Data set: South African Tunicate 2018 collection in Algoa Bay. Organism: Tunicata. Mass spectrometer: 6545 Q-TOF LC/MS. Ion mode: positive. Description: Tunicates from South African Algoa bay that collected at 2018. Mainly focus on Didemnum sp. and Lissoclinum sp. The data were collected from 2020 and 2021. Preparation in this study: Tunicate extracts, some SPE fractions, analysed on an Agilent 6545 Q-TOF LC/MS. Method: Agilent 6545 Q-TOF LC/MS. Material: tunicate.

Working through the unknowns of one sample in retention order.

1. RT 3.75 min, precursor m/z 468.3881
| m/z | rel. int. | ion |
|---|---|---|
| 57.069 | 219 | C4H9+ |
| 58.073 | 117 |  |
| 85.101 | 197 | C6H13+ |
| 89.059 | 999 |  |
| 99.117 | 251 | C7H15+ |
| 107.069 | 43 |  |
| 117.092 | 147 | C6H13O2+ |
| 133.085 | 194 |  |
| 133.120 | 29 |  |
| 161.114 | 63 |  |
| 177.110 | 234 |  |
| 184.075 | 53 |  |
| 195.123 | 72 | C8H19O5+ |
| 212.174 | 53 |  |
| 241.154 | 48 |  |
| 283.177 | 130 |  |
| 301.265 | 32 |  |
| 393.275 | 40 |  |
| 422.858 | 23 |  |
What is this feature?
Ion C24H54NO7+, likely [M+NH4]+ of C24H50O7; structure open.
Possible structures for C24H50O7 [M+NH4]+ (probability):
  Hexaethylene glycol monododecyl ether, CCCCCCCCCCCCOCCOCCOCCOCCOCCOCCO: 0.46
  something else: 0.54

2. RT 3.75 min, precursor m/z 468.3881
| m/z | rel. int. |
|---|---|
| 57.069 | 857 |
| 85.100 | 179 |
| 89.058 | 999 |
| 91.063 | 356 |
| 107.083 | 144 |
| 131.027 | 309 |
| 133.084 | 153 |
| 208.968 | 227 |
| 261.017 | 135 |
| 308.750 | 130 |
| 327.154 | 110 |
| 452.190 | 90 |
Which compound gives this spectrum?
Best ion formula, uncertain: C24H54NO7+. A better scan would help confirm this.

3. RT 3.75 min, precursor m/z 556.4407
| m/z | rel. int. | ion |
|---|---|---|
| 59.049 | 115 | C3H7O+ |
| 71.086 | 149 | C5H11+ |
| 73.028 | 204 | C3H5O2+ |
| 83.083 | 194 |  |
| 85.100 | 322 | C6H13+ |
| 89.059 | 999 | C4H9O2+ |
| 97.100 | 160 |  |
| 111.114 | 159 |  |
| 132.075 | 89 |  |
| 133.085 | 449 | C6H13O3+ |
| 134.088 | 108 |  |
| 135.100 | 124 |  |
| 161.091 | 56 |  |
| 177.110 | 264 |  |
| 184.072 | 59 |  |
| 184.107 | 64 |  |
| 223.150 | 55 |  |
| 225.003 | 90 |  |
| 258.248 | 63 |  |
| 266.168 | 80 |  |
| 267.171 | 216 |  |
| 353.221 | 103 |  |
| 371.227 | 173 | C16H35O9+ |
| 495.747 | 51 |  |
| 525.274 | 80 |  |
| 538.325 | 55 |  |
| 539.413 | 321 | C28H59O9+ |
| 540.417 | 274 |  |
Best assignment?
Ion C28H62NO9+, likely [M+NH4]+ of C28H58O9; structure open.
Possible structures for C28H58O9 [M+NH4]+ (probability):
  Octaethylene glycol monododecyl ether, CCCCCCCCCCCCOCCOCCOCCOCCOCCOCCOCCOCCO: 0.50
  something else: 0.50

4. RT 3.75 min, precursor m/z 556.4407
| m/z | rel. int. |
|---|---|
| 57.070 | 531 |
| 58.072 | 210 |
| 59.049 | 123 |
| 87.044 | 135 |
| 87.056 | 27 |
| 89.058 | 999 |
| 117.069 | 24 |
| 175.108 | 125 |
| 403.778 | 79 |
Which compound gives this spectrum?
Composition C28H62NO9+; not identified further. A better scan would help confirm this.

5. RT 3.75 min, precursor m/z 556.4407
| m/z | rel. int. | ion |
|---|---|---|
| 57.069 | 461 |  |
| 71.085 | 298 | C5H11+ |
| 73.029 | 805 | C3H5O2+ |
| 73.064 | 420 | C4H9O+ |
| 74.068 | 627 |  |
| 85.100 | 999 | C6H13+ |
| 123.117 | 723 | C9H15+ |
| 123.141 | 38 |  |
| 124.998 | 384 |  |
| 149.084 | 217 |  |
| 173.056 | 344 |  |
| 200.146 | 330 |  |
| 236.154 | 93 |  |
| 289.137 | 411 |  |
What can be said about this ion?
Best ion formula, uncertain: C28H62NO9+.

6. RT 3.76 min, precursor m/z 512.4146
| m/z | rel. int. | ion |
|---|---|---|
| 57.069 | 262 | C4H9+ |
| 71.085 | 280 | C5H11+ |
| 85.100 | 304 |  |
| 89.059 | 999 | C4H9O2+ |
| 91.076 | 115 | C4H11O2+ |
| 116.915 | 64 |  |
| 121.084 | 52 |  |
| 133.085 | 280 |  |
| 134.088 | 130 |  |
| 135.099 | 164 |  |
| 169.195 | 83 | C12H25+ |
| 177.111 | 116 | C8H17O4+ |
| 240.152 | 29 |  |
| 257.244 | 58 |  |
| 284.179 | 89 |  |
| 299.250 | 79 |  |
| 310.191 | 79 |  |
| 310.289 | 134 |  |
| 319.227 | 54 |  |
| 321.223 | 163 |  |
| 327.202 | 291 | C14H31O8+ |
| 328.206 | 59 |  |
| 377.862 | 51 |  |
| 430.207 | 99 |  |
| 494.850 | 34 |  |
| 495.386 | 80 | C26H55O8+ |
| 496.389 | 175 |  |
| 497.390 | 29 |  |
Best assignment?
Ion C26H58NO8+, likely [M+NH4]+ of C26H54O8; structure open. A better scan would help confirm this.
Possible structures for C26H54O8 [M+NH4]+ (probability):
  Dodecylheptaglycol, CCCCCCCCCCCCOCCOCCOCCOCCOCCOCCOCCO: 0.36
  CCCCCCOCCOCCOCCOCCOCCOCCOCCOCCCCCC: 0.08
  something else: 0.56

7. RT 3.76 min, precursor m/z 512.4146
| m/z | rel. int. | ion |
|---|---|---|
| 57.069 | 140 | C4H9+ |
| 70.073 | 148 |  |
| 71.085 | 999 | C5H11+ |
| 73.064 | 57 | C4H9O+ |
| 83.086 | 100 | C6H11+ |
| 85.099 | 306 |  |
| 86.097 | 218 |  |
| 87.044 | 113 | C4H7O2+ |
| 89.059 | 897 | C4H9O2+ |
| 90.064 | 332 |  |
| 104.105 | 166 |  |
| 133.084 | 139 |  |
| 147.082 | 110 |  |
| 342.990 | 184 |  |
| 382.170 | 45 |  |
| 494.341 | 224 |  |
What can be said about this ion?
Best ion formula, uncertain: C26H58NO8+.

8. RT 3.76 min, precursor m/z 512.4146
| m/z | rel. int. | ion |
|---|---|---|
| 55.057 | 684 |  |
| 57.070 | 841 | C4H9+ |
| 71.084 | 673 |  |
| 85.101 | 999 | C6H13+ |
| 89.059 | 272 | C4H9O2+ |
| 197.080 | 231 | C10H13O4+ |
| 280.926 | 394 |  |
What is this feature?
[M+NH4]+ of C26H54O8; a weak lead is Dodecylheptaglycol, CCCCCCCCCCCCOCCOCCOCCOCCOCCOCCOCCO or something close to it. Likely class: Organooxygen compounds.
Possible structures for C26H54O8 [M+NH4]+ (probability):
  Dodecylheptaglycol, CCCCCCCCCCCCOCCOCCOCCOCCOCCOCCOCCO: 0.50
  something else: 0.50

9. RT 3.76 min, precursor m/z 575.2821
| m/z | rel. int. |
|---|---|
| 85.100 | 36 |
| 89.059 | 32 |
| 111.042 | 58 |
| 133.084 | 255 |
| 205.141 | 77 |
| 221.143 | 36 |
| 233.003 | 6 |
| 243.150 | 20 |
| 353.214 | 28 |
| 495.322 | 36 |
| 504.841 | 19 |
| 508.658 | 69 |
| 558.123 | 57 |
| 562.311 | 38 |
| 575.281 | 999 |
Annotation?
Small ions: 89.059 C4H9O2+, 85.100 C6H13+.

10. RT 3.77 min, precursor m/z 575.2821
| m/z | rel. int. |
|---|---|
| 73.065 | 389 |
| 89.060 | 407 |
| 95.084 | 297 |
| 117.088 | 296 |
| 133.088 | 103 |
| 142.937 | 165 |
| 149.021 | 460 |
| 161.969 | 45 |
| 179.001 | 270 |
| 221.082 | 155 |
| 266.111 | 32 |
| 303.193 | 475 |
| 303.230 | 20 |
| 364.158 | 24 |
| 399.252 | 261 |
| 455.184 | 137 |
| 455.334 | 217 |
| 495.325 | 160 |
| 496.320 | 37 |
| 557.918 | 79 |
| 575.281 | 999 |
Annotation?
Losses from the precursor: SO3 to 495.325. Small ions: 89.060 C4H9O2+. Possible markers: 89.060 (polyethylene glycol unit).

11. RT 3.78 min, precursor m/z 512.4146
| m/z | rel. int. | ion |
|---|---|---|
| 57.071 | 73 |  |
| 71.085 | 710 | C5H11+ |
| 73.066 | 85 |  |
| 85.100 | 354 | C6H13+ |
| 87.043 | 181 |  |
| 89.059 | 999 | C4H9O2+ |
| 97.104 | 88 |  |
| 123.985 | 33 |  |
| 133.085 | 248 | C6H13O3+ |
| 311.783 | 47 |  |
What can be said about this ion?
[M+NH4]+ of C26H54O8; a weak lead is Dodecylheptaglycol, CCCCCCCCCCCCOCCOCCOCCOCCOCCOCCOCCO or something close to it. Likely class: Organooxygen compounds.
Possible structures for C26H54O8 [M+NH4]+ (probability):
  Dodecylheptaglycol, CCCCCCCCCCCCOCCOCCOCCOCCOCCOCCOCCO: 0.51
  something else: 0.49

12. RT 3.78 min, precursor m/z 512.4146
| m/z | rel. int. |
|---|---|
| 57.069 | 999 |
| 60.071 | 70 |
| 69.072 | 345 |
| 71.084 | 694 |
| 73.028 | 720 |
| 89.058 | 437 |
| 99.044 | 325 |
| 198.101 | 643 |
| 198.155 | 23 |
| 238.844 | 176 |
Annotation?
Best ion formula, uncertain: C26H58NO8+. A better scan would help confirm this.

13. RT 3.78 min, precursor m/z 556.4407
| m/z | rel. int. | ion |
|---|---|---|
| 58.073 | 324 |  |
| 71.085 | 55 | C5H11+ |
| 87.044 | 261 | C4H7O2+ |
| 89.060 | 999 | C4H9O2+ |
| 91.064 | 110 |  |
| 99.117 | 344 | C7H15+ |
| 115.074 | 147 |  |
| 131.070 | 105 | C6H11O3+ |
| 133.084 | 667 |  |
| 177.111 | 112 |  |
| 178.116 | 125 |  |
| 184.071 | 221 |  |
| 221.139 | 280 | C10H21O5+ |
| 251.147 | 80 |  |
| 257.240 | 170 |  |
| 265.160 | 140 |  |
| 301.216 | 188 | C20H29O2+ |
| 301.271 | 260 |  |
| 327.203 | 57 |  |
| 371.078 | 114 |  |
| 372.227 | 172 |  |
| 450.330 | 48 |  |
| 452.370 | 131 |  |
| 459.276 | 255 |  |
| 539.412 | 636 | C28H59O9+ |
| 540.412 | 150 | C27H58NO9+ |
| 541.501 | 59 |  |
| 556.442 | 112 | precursor |
Which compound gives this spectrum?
Ion C28H62NO9+, likely [M+NH4]+ of C28H58O9; structure open. Likely class: Organooxygen compounds.
Possible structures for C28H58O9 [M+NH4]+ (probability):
  Octaethylene glycol monododecyl ether, CCCCCCCCCCCCOCCOCCOCCOCCOCCOCCOCCOCCO: 0.50
  something else: 0.50

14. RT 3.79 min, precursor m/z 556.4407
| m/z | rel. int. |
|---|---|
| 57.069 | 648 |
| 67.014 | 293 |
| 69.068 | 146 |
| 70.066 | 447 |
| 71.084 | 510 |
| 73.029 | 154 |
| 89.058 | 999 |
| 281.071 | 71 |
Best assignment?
Composition C28H62NO9+; not identified further. A better scan would help confirm this.

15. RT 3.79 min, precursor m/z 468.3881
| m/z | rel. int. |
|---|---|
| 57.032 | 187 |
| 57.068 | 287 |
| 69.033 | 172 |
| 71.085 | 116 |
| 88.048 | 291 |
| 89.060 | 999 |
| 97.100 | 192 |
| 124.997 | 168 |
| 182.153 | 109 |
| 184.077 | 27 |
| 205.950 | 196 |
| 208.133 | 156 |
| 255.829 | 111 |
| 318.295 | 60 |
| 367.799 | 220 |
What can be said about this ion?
Best ion formula, uncertain: C24H54NO7+.

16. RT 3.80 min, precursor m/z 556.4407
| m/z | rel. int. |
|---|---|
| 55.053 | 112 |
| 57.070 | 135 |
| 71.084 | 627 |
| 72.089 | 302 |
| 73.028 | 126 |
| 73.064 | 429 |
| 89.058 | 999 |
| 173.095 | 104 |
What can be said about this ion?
Composition C28H62NO9+; not identified further. A better scan would help confirm this.

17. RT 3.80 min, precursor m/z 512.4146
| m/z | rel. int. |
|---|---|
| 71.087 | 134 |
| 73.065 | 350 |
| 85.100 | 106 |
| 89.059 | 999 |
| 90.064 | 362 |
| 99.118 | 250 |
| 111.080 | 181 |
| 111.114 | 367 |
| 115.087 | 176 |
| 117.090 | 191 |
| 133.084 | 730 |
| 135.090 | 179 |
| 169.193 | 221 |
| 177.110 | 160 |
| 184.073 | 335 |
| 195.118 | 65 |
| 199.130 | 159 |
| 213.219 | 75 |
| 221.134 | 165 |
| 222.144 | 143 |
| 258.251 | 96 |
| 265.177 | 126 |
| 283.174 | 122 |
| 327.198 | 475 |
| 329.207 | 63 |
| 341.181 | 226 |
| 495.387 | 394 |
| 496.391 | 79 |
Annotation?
Losses from the precursor: NH3 to 495.387. Small ions: 115.087 C5H11N2O+, 111.080 C7H11O+, 99.118 C7H15+, 89.059 C4H9O2+, 85.100 C6H13+, 73.065 C4H9O+. Possible markers: 89.059 (polyethylene glycol unit).

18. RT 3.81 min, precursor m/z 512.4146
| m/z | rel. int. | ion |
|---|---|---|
| 55.053 | 158 |  |
| 57.070 | 395 | C4H9+ |
| 58.071 | 202 |  |
| 71.085 | 457 | C5H11+ |
| 73.064 | 53 |  |
| 89.060 | 999 | C4H9O2+ |
| 109.064 | 192 |  |
| 141.127 | 139 | C9H17O+ |
| 250.090 | 89 |  |
Annotation?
[M+NH4]+ of C26H54O8; a weak lead is Dodecylheptaglycol, CCCCCCCCCCCCOCCOCCOCCOCCOCCOCCOCCO or something close to it. Likely class: Organooxygen compounds.
Possible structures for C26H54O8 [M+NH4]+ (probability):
  Dodecylheptaglycol, CCCCCCCCCCCCOCCOCCOCCOCCOCCOCCOCCO: 0.51
  something else: 0.49

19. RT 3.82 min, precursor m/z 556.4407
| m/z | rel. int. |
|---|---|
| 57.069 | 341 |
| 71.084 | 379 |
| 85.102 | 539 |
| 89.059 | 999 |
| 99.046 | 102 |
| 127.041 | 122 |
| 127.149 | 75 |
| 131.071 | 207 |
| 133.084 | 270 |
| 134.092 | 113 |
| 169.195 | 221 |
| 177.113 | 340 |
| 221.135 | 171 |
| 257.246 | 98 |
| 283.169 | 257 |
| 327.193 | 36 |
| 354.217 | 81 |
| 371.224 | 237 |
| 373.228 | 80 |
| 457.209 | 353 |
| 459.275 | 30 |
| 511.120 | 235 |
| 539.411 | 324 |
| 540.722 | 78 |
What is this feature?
Composition C28H62NO9+; not identified further. A better scan would help confirm this.
